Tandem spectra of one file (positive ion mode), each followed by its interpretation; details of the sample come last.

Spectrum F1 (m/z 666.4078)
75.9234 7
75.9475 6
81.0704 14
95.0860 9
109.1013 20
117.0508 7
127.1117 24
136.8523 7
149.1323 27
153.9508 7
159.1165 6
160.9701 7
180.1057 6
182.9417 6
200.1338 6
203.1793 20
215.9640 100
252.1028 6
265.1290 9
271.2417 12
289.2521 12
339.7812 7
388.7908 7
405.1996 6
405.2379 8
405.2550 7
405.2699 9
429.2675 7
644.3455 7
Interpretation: Small ions: 159.1165 C12H15+, 149.1323 C11H17+, 109.1013 C8H13+, 95.0860 C7H11+, 81.0704 C6H9+. tR 12.4 min.

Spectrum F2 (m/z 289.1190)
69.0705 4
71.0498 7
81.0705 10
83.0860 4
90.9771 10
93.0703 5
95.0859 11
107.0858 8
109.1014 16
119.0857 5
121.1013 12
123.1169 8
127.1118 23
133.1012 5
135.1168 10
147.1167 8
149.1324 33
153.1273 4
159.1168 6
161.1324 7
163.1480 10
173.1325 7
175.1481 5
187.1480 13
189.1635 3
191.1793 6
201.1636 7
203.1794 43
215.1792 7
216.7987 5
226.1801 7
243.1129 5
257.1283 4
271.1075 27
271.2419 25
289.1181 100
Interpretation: Losses from the precursor: H2O to 271.1075, CH2O2 to 243.1129. Small ions: 163.1480 C12H19+, 161.1324 C12H17+, 159.1168 C12H15+, 149.1324 C11H17+, 147.1167 C11H15+, 135.1168 C10H15+, 133.1012 C10H13+, 123.1169 C9H15+, 121.1013 C9H13+, 119.0857 C9H11+, 109.1014 C8H13+, 107.0858 C8H11+, 95.0859 C7H11+, 93.0703 C7H9+, 83.0860 C6H11+, 81.0705 C6H9+, 71.0498 C4H7O+, 69.0705 C5H9+. tR 12.4 min.

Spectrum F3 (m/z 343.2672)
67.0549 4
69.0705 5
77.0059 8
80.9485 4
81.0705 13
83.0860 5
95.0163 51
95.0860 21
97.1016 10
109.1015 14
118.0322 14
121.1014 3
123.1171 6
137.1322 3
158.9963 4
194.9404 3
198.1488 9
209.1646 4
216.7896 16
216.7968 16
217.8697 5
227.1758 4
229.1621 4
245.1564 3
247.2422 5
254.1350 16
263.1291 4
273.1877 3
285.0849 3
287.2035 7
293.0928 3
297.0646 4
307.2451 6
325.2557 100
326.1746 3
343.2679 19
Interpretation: Best ion formula, uncertain: C20H39O2S+. tR 12.4 min.
Fragment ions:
m/z 67.0549 C5H7+
m/z 69.0705 C5H9+
m/z 77.0059 C2H5OS+
m/z 81.0705 C6H9+
m/z 83.0860 C6H11+
m/z 95.0163 C2H7O2S+
m/z 95.0860 C7H11+
m/z 97.1016 C7H13+
m/z 109.1015 C8H13+
m/z 123.1171 C9H15+
m/z 247.2422 C18H31+ (loss of C2H8O2S)
m/z 287.2035 C16H31O2S+ (loss of C4H8)
m/z 307.2451 C20H35S+ (loss of 2 H2O)
m/z 325.2557 C20H37OS+ (loss of H2O)
m/z 343.2679 precursor

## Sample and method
Organism: Euploea core
Mass spectrometer: Q Exactive
Study design: Untargeted metabolomics of a gut segment (midgut, MG1) from the butterfly Euploea core.
Project: Euploeacore ECMG1gutsegment untargeted mzxml
